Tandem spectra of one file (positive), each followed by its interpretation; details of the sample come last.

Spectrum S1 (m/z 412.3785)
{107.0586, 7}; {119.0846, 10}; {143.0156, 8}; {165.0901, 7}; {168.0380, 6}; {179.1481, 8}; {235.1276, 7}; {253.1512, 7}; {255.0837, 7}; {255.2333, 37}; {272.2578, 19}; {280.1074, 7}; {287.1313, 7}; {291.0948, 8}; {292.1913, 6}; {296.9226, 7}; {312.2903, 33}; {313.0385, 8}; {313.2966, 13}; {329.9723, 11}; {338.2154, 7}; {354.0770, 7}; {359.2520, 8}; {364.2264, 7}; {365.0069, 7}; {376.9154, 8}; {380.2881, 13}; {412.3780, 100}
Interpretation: Tentative composition C25H50NO3+. It comes off at 7.9 min.

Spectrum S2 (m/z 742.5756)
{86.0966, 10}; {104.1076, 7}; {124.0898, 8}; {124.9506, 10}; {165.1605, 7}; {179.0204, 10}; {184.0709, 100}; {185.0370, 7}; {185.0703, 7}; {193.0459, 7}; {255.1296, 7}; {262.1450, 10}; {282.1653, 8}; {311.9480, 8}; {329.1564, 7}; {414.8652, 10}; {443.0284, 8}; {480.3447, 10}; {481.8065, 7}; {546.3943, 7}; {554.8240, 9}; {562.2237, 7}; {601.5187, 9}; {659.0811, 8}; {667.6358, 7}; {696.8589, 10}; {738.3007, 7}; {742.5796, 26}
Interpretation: Fragments: 480.3447 C24H51NO6P+, 262.1450 C15H20NO3+, 86.0966 C5H12N+. Tentative composition C42H81NO7P+. It comes off at 8.3 min.

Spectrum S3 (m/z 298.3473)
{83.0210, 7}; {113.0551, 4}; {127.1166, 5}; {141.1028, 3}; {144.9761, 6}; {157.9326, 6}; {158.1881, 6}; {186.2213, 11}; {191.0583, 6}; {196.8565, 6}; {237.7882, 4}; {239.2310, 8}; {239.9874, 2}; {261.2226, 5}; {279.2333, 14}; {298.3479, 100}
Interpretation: Tentative composition C20H44N+. It comes off at 8.2 min.

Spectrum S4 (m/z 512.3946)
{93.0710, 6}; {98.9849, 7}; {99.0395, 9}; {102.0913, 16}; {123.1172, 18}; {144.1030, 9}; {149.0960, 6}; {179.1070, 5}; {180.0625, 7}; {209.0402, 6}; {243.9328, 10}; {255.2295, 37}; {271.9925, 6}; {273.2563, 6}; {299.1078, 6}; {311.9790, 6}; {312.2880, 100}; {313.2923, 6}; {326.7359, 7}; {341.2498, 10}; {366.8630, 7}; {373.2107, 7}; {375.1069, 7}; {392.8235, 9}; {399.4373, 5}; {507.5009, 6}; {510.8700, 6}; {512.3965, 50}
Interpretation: Fragment formulas: 312.2880 C19H38NO2+, 149.0960 C10H13O+, 123.1172 C9H15+, 102.0913 C5H12NO+. Tentative composition C29H54NO6+. Estimated probability 0.83. It comes off at 8.2 min.

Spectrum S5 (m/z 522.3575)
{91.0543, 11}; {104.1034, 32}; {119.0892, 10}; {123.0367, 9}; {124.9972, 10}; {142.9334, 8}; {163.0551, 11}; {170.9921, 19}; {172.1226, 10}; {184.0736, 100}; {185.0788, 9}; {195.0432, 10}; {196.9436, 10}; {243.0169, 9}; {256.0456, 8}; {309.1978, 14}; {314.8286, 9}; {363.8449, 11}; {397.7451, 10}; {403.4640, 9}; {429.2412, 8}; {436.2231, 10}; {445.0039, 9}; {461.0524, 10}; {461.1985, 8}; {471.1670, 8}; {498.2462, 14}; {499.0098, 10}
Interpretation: Formula: undetermined. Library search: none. It comes off at 8.1 min.

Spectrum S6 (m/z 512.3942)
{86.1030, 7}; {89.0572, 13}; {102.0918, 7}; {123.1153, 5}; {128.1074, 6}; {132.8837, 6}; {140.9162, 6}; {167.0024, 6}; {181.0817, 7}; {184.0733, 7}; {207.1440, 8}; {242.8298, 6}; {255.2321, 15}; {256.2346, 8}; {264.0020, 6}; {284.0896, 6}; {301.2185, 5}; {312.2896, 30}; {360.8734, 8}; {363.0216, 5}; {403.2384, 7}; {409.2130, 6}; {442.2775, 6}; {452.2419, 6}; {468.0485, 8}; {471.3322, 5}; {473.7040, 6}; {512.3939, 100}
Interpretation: Main product ions: 312.2896 C19H38NO2+, 255.2321 C16H31O2+, 128.1074 C7H14NO+, 102.0918 C5H12NO+. Tentative composition C29H54NO6+. It comes off at 8.2 min.

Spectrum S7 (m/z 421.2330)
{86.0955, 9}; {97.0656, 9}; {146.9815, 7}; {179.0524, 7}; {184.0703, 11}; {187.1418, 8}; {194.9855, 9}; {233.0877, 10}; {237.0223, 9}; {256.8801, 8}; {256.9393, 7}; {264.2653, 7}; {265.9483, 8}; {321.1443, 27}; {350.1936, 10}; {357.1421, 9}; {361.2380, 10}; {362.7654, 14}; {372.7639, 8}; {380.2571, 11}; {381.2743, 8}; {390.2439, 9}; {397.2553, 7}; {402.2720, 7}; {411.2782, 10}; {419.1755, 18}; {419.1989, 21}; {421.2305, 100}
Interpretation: Formula: undetermined. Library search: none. It comes off at 8.3 min.

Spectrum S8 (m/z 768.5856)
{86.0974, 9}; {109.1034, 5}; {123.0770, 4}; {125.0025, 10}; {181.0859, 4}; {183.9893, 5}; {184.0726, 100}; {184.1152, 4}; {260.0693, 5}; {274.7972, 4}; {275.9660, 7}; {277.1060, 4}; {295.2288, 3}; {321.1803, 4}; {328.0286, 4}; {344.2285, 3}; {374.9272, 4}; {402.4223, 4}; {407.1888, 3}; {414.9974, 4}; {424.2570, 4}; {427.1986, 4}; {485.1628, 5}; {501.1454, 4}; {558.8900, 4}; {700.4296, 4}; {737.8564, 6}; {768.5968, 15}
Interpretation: A weak lead: PC O-36:4, C44H82NO7P, [M+H]+. This scan alone may not settle the call. Estimated probability 0.69. It comes off at 8.0 min.

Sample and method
Instrument: maXis 4G
Sample: run type: blank
Title: Nobel twin study blood plasma
